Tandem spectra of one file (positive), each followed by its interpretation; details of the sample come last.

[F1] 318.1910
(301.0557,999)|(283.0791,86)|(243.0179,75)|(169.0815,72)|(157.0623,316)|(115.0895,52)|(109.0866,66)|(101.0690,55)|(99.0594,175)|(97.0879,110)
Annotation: Ion formula C15H28NO6+; adduct and structure open. A better scan would help confirm this. Some main peaks are unassigned, so the spectrum may be mixed. Retention time: 2.1 min.

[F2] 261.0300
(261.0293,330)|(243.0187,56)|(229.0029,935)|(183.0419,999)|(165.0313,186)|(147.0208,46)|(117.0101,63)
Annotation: Likely metal adduct ion. (p = 0.72). Retention time: 2.3 min.

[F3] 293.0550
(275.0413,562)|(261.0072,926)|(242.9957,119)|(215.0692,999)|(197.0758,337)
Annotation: Likely inorganic or metal-containing ion. A better scan would help confirm this. (p = 0.78). Retention time: 2.5 min.

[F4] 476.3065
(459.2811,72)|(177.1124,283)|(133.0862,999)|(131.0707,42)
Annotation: Likely decaethylene glycol, OCCOCCOCCOCCOCCOCCOCCOCCOCCOCCO (C20H42O11, [M+NH4]+). Likely class: Organooxygen compounds. (p = 0.86). Retention time: 2.6 min.
Possible structures for C20H42O11 [M+NH4]+ (probability): 0.86 decaethylene glycol, OCCOCCOCCOCCOCCOCCOCCOCCOCCOCCO; 0.14 other

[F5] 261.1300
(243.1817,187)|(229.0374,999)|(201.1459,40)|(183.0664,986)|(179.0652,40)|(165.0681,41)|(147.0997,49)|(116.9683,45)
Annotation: Best ion formula, uncertain: C10H22NaO6+. Another ion of the same compound would help confirm this. Some main peaks are unassigned, so the spectrum may be mixed. Retention time: 2.7 min.

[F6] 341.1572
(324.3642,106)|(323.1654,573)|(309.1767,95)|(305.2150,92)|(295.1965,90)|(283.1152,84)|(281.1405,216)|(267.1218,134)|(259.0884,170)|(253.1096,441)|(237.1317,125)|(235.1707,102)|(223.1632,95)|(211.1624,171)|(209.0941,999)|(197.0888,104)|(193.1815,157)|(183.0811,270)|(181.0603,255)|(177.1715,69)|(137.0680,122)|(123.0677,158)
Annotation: Best ion formula, uncertain: C15H26NaO7+. A better scan would help confirm this. Retention time: 2.8 min.

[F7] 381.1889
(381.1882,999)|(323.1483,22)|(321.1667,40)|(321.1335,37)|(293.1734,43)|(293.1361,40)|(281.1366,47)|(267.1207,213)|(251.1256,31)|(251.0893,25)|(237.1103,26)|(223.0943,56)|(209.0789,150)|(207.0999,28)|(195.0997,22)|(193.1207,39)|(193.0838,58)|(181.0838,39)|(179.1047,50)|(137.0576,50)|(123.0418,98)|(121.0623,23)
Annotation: Ion C18H30NaO7+, likely [M+Na]+ of C18H30O7; structure open. (p = 0.86). Retention time: 2.9 min.

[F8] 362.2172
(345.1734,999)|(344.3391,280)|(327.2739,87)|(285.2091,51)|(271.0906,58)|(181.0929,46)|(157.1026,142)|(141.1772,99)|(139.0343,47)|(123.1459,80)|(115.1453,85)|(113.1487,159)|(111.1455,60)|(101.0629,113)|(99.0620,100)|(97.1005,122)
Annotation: Ion formula C17H32NO7+; adduct and structure open. A better scan would help confirm this. Retention time: 2.9 min.

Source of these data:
Species: Homo sapiens
Acquired on: LTQ Velos ETD
Material: blood plasma
Method: LC-MS/MS lipidomics, positive mode
Study: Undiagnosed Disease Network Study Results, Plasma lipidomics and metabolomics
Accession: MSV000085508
